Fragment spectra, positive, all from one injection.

dict(id="S1", selected_ion_mz=148.0607, mz=[84.0447, 84.0818, 88.0389, 102.0550, 103.0370, 104.0319, 104.0533, 107.0482, 125.0718, 130.0497, 130.0873, 131.0561, 133.0298, 148.0607], ab=[251, 31, 15, 238, 13, 17, 27, 20, 10, 345, 32, 18, 31, 1000], ion=["C4H6NO+ (loss of CH2O2 + H2O)", "", "C3H6NO2+ (loss of C2H4O2)", "C4H8NO2+ (loss of CH2O2)", "", "", "", "", "", "C5H8NO3+ (loss of H2O)", "", "", "", "C5H10NO4+ (precursor)"])
Annotation: Likely glutamic acid, NC(CCC(=O)O)C(=O)O (C5H9NO4, [M+H]+). Likely class: Carboxylic acids and derivatives. Estimated probability 0.90. Observed at 0.4 min.
Structure candidates for C5H9NO4 [M+H]+, most likely first: glutamic acid, NC(CCC(=O)O)C(=O)O, p=0.90 | none of these, p=0.10

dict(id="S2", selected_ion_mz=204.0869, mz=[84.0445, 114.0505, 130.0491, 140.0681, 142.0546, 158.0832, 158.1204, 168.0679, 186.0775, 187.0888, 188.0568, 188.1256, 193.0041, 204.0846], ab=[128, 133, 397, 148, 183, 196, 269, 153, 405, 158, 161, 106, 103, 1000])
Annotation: Losses from the precursor: H2O to 186.0775. By mass alone: 84.0445 C4H6NO+. Often a marker: 84.0445 (glutamate or glutamine fragment); isomers are possible. Observed at 0.4 min.

dict(id="S3", selected_ion_mz=229.1545, mz=[100.0765, 112.0500, 114.0597, 124.0760, 142.0863, 170.0827, 182.0911, 187.0553, 205.0202, 229.1546], ab=[44, 23, 6, 15, 94, 6, 5, 6, 6, 1000], ion=["C5H10NO+", "", "", "C7H10NO+", "C7H12NO2+ (loss of C4H9NO)", "", "", "", "", "C11H21N2O3+ (precursor)"])
Annotation: Likely formula C11H20N2O3 ([M+H]+, ion C11H21N2O3+). Estimated probability 0.75. Observed at 0.3 min.

dict(id="S4", selected_ion_mz=182.0810, mz=[87.0444, 113.9650, 119.0486, 123.0429, 136.0760, 137.0454, 137.0787, 141.9579, 147.0431, 159.9700, 165.0544, 166.0574, 177.9749, 182.0808], ab=[57, 41, 135, 146, 583, 37, 72, 71, 48, 117, 291, 39, 32, 1000], ion=["C4H7O2+ (loss of C5H5NO)", "", "C8H7O+ (loss of CH5NO2)", "C7H7O2+ (loss of C2H5NO)", "C8H10NO+ tyrosine immonium", "", "", "", "C9H7O2+ (loss of H2O + NH3)", "", "C9H9O3+ (loss of NH3)", "", "", "C9H12NO3+ (precursor)"])
Annotation: C9H11NO3, seen as [M+H]+; assigned to Tyrosine, NC(Cc1ccc(O)cc1)C(=O)O. Likely class: Carboxylic acids and derivatives. A better scan would help confirm this. Estimated probability 0.91. Observed at 0.4 min.
Structure candidates for C9H11NO3 [M+H]+, most likely first: Tyrosine, NC(Cc1ccc(O)cc1)C(=O)O, p=0.91 | none of these, p=0.09

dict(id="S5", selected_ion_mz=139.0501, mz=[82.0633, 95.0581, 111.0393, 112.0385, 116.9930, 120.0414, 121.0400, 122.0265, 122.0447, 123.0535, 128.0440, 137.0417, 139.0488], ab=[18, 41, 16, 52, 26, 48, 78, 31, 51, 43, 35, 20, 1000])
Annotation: Likely formula C6H6N2O2 ([M+H]+, ion C6H7N2O2+). Observed at 0.4 min.

dict(id="S6", selected_ion_mz=182.0812, mz=[96.0434, 111.0407, 119.0487, 123.0450, 136.0551, 136.0761, 137.0791, 141.9578, 147.0465, 159.9713, 165.0544, 166.0541, 166.0828, 182.0823], ab=[86, 41, 111, 272, 103, 732, 95, 71, 89, 67, 758, 54, 40, 1000], ion=["C5H6NO+ (loss of C4H6O2)", "", "C8H7O+ (loss of CH5NO2)", "C7H7O2+ (loss of C2H5NO)", "", "C8H10NO+ tyrosine immonium", "", "", "", "", "C9H9O3+ (loss of NH3)", "", "", "C9H12NO3+ (precursor)"])
Annotation: C9H11NO3, seen as [M+H]+; assigned to Tyrosine, NC(Cc1ccc(O)cc1)C(=O)O. Likely class: Carboxylic acids and derivatives. A better scan would help confirm this. Estimated probability 0.91. Observed at 0.4 min.
Structure candidates for C9H11NO3 [M+H]+, most likely first: Tyrosine, NC(Cc1ccc(O)cc1)C(=O)O, p=0.91 | none of these, p=0.09

dict(id="S7", selected_ion_mz=139.0505, mz=[93.0466, 95.0613, 111.0576, 112.0382, 118.0377, 120.0360, 121.0121, 121.0400, 121.0657, 122.0218, 122.0411, 123.0550, 137.0464, 139.0503], ab=[27, 9, 12, 12, 9, 16, 11, 152, 13, 11, 23, 35, 22, 1000], ion=["", "C5H7N2+ (loss of CO2)", "", "C5H6NO2+ (loss of HCN)", "", "", "", "C6H5N2O+ (loss of H2O)", "", "", "", "", "", ""])
Annotation: Likely formula C6H6N2O2 ([M+H]+, ion C6H7N2O2+). A better scan would help confirm this. Estimated probability 0.93. Observed at 0.4 min.
Structure candidates for C6H6N2O2 [M+H]+, most likely first: 2-aminonicotinic acid, Nc1ncccc1C(=O)O, p=0.29 | Urocanic acid, O=C(O)C=Cc1cnc[nH]1, p=0.06 | 1H-1,3-diazepine-5-carboxylic acid, O=C(O)C1=CN=CNC=C1, p=0.05 | 6-aminonicotinic acid, Nc1ccc(C(=O)O)cn1, p=0.05 | 4-aminonicotinic acid, Nc1ccncc1C(=O)O, p=0.03 | none of these, p=0.52

dict(id="S8", selected_ion_mz=182.0811, mz=[87.0461, 96.0448, 97.9681, 119.0495, 123.0436, 131.9697, 136.0762, 137.0810, 141.9539, 154.0719, 159.9705, 165.0549, 166.0566, 182.0813], ab=[105, 48, 80, 302, 281, 46, 692, 85, 127, 95, 291, 573, 101, 1000], ion=["", "C5H6NO+ (loss of C4H6O2)", "", "C8H7O+ (loss of CH5NO2)", "C7H7O2+ (loss of C2H5NO)", "", "C8H10NO+ tyrosine immonium", "", "", "", "", "C9H9O3+ (loss of NH3)", "", "C9H12NO3+ (precursor)"])
Annotation: C9H11NO3, seen as [M+H]+; assigned to Tyrosine, NC(Cc1ccc(O)cc1)C(=O)O. Likely class: Carboxylic acids and derivatives. A better scan would help confirm this. Estimated probability 0.91. Observed at 0.4 min.
Structure candidates for C9H11NO3 [M+H]+, most likely first: Tyrosine, NC(Cc1ccc(O)cc1)C(=O)O, p=0.91 | none of these, p=0.09

dict(id="S9", selected_ion_mz=146.1177, mz=[84.0459, 84.0836, 86.0968, 87.0442, 87.1000, 102.0562, 104.0669, 128.1075, 129.0970, 129.1108, 129.1377, 130.0500, 139.0839, 146.1179], ab=[36, 16, 56, 68, 7, 33, 7, 98, 12, 10, 15, 38, 7, 1000], ion=["", "", "C5H12N+ (loss of C2H4O2)", "C4H7O2+ (loss of C3H9N)", "", "C4H8NO2+ (loss of C3H8)", "", "C7H14NO+ (loss of H2O)", "", "", "", "", "", "C7H16NO2+ (precursor)"])
Annotation: Composition C7H16NO2+; not identified further. A better scan would help confirm this. Estimated probability 0.98. Observed at 0.3 min.

dict(id="S10", selected_ion_mz=229.1550, mz=[100.0765, 112.0531, 114.0543, 114.0922, 126.0939, 142.0868, 143.0936, 170.0833, 229.1549], ab=[56, 9, 5, 7, 7, 90, 7, 12, 1000], ion=["C5H10NO+", "", "C5H8NO2+", "C6H12NO+", "", "C7H12NO2+ (loss of C4H9NO)", "", "", "C11H21N2O3+ (precursor)"])
Annotation: Likely formula C11H20N2O3 ([M+H]+, ion C11H21N2O3+). Estimated probability 0.76. Observed at 0.3 min.

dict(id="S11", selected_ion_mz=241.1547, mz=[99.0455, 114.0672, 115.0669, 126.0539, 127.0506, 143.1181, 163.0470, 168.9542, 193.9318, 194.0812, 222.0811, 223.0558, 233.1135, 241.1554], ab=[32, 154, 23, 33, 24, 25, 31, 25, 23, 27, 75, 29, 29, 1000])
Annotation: Tentative composition C12H21N2O3+. Observed at 0.4 min.

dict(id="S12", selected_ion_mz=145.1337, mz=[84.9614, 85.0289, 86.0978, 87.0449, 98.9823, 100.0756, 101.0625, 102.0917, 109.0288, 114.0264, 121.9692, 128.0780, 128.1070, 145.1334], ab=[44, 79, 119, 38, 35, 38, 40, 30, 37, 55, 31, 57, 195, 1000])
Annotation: Likely formula C7H16N2O ([M+H]+, ion C7H17N2O+). Observed at 0.4 min.

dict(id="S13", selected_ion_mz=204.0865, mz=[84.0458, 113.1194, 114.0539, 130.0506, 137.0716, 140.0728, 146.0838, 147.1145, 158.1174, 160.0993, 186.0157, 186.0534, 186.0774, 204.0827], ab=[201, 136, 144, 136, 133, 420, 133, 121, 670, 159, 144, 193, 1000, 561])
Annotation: No confident match or formula. Observed at 0.4 min.

dict(id="S14", selected_ion_mz=188.1763, mz=[84.0821, 100.0518, 100.0758, 130.0888, 170.0062, 171.1480, 188.1754], ab=[34, 49, 101, 69, 29, 103, 1000], ion=["C5H10N+", "", "C5H10NO+ (loss of C4H12N2)", "", "", "C9H19N2O+ (loss of NH3)", "C9H22N3O+ (precursor)"])
Annotation: Likely N1-Acetylspermidine, CC(=O)NCCCNCCCCN or a close isomer (C9H21N3O, [M+H]+). Likely class: Carboximidic acids and derivatives. Estimated probability 0.71. Observed at 0.3 min.
Structure candidates for C9H21N3O [M+H]+, most likely first: N1-Acetylspermidine, CC(=O)NCCCNCCCCN, p=0.36 | N8-Acetylspermidine, CC(=O)NCCCCNCCCN, p=0.04 | none of these, p=0.60

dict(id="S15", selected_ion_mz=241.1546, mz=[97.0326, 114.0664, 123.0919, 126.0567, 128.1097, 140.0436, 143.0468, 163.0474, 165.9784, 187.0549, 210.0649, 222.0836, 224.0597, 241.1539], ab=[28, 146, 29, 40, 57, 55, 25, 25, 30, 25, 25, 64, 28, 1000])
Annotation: By mass alone: 123.0919 C7H11N2+. Observed at 0.4 min.

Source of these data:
Organism or sample type: Mus musculus
Acquired on: maXis
Study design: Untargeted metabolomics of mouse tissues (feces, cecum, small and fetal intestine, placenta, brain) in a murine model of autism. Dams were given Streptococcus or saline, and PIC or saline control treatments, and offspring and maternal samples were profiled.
This injection: material: cecum; treatment: Streptococcus with PIC
Project: CalTech murine model autism study
Tags: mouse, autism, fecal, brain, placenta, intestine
